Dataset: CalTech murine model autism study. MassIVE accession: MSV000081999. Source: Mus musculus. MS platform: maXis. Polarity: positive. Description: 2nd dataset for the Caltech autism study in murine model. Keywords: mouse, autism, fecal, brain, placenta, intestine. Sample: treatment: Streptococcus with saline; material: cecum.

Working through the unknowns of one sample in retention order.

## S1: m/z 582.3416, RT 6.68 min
- Tall (over 40%): 192.0648 [C10H10NO3+], 146.0603 [C9H8NO+]
- Medium (10 to 40%): 355.2626 [C24H35O2+], 193.0688, 174.0554 [C10H8NO2+]
- Short (up to 10%): 564.3257, 561.3019, 546.3198, 373.2744, 356.2663, 199.1493, 175.0596, 147.0628, 128.0484
Interpretation: C34H48NO7+; most likely C34H47NO7 as [M+H]+. No structure assigned. Class: Steroids and steroid derivatives. A better scan would help confirm this. (p = 0.90).
Candidates for C34H47NO7 [M+H]+, with the chance of each: CC(CCC(=O)O)C1CCC2C3C(O)CC4CC(OC(=O)CC5C(=O)Nc6ccccc65)CCC4(C)C3CC(O)C12C (in silico) 0.13; something else 0.87

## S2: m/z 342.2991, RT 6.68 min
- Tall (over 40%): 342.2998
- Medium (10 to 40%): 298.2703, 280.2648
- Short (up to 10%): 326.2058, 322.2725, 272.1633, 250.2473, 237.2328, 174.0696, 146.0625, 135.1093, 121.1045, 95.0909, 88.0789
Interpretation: Tentative composition C20H40NO3+.

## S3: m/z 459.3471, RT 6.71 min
- Tall (over 40%): 441.3363 [C29H45O3+ (loss of H2O)], 395.3284, 233.1540 [C15H21O2+], 177.1631 [C13H21+]
- Medium (10 to 40%): 459.3459 [C29H47O4+ (precursor)], 442.3422, 423.3248 [C29H43O2+ (loss of 2 H2O)], 203.1793 [C15H23+], 189.1645 [C14H21+], 187.1487 [C14H19+], 173.1339, 149.1333 [C11H17+], 145.1013 [C11H13+], 121.1021 [C9H13+]
Interpretation: C29H47O4+; most likely C29H46O4 as [M+H]+. No structure assigned. (p = 0.89)

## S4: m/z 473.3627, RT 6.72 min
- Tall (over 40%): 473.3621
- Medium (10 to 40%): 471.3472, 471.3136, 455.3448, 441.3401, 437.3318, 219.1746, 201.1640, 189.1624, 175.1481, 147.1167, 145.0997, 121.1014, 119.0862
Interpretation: Ion formula C30H49O4+; adduct and structure open.

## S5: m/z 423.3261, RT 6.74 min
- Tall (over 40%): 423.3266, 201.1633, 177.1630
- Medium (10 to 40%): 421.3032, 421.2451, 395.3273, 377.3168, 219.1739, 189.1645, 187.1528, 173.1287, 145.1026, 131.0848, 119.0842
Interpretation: Ion formula C29H43O2+; adduct and structure open.

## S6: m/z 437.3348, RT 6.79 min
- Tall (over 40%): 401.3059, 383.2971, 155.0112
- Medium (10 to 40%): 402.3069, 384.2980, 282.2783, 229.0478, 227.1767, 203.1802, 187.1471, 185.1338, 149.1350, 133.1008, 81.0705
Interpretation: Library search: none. No confident formula. Small ions: 133.1008 C10H13+, 81.0705 C6H9+.

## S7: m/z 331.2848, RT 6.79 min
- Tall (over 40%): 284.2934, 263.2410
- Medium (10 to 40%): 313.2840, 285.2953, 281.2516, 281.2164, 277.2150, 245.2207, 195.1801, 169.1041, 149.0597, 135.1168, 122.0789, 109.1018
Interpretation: Tentative composition C19H39O4+. A better scan would help confirm this. Much of the strong signal is not assigned to this ion.

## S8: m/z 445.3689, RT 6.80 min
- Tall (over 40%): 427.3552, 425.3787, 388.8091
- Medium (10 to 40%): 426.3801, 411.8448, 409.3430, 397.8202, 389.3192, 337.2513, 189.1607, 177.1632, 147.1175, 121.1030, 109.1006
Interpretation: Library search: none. No confident formula. Small ions: 147.1175 C11H15+, 109.1006 C8H13+.

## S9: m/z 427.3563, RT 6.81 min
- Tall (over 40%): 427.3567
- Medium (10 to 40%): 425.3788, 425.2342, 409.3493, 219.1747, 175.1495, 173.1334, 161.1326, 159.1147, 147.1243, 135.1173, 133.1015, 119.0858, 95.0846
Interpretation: Ion formula C29H47O2+; adduct and structure open.

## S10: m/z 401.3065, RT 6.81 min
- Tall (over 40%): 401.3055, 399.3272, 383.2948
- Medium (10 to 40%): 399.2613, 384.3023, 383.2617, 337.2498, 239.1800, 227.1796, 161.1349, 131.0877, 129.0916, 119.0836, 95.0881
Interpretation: Tentative composition C26H41O3+.

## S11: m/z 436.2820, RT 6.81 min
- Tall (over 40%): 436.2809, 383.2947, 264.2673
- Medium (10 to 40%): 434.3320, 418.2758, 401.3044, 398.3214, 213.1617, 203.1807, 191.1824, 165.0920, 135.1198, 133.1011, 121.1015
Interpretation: Tentative composition C21H43NO6P+. This ion alone may not settle the call.

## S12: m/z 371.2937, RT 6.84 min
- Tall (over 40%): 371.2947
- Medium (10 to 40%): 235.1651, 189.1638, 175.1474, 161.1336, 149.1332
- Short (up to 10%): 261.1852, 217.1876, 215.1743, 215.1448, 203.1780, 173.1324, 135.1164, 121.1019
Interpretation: Ion formula C25H39O2+; adduct and structure open.

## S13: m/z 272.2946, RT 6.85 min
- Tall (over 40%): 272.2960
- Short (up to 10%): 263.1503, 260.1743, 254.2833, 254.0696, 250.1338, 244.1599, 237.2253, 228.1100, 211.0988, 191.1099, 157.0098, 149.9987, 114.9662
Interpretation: Tentative composition C17H38NO+.

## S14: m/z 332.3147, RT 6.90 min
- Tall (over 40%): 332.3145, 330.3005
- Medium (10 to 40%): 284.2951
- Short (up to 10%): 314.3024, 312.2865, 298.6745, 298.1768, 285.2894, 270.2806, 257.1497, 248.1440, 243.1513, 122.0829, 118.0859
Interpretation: Tentative composition C19H42NO3+. A better scan would help confirm this.

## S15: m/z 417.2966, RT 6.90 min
- Tall (over 40%): 399.3247, 399.2870 [C21H39N2O5+ (loss of H2O)], 312.2526 [C18H34NO3+ (loss of C3H7NO3)]
- Medium (10 to 40%): 400.3283, 400.2942, 294.2426 [C18H32NO2+ (loss of C3H9NO4)], 266.2484 [C17H32NO+ (loss of C4H9NO5)], 257.2263 [C19H29+ (loss of C2H12N2O6)], 237.2229, 163.0718 [C5H11N2O4+], 145.0605 [C5H9N2O3+], 133.0640 [C9H9O+], 121.1018 [C9H13+], 106.0496 [C3H8NO3+]
Interpretation: C21H41N2O6+; most likely C21H40N2O6 as [M+H]+. No structure assigned. A better scan would help confirm this. (p = 0.84).
Candidates for C21H40N2O6 [M+H]+, with the chance of each: CCCCCCCCCCCCCC(O)CC(=O)NCC(=O)NC(CO)C(=O)O (in silico) 0.11; CC(C)CCCCCCCCCCC(O)CC(=O)NCC(=O)NC(CO)C(=O)O (in silico) 0.04; something else 0.85
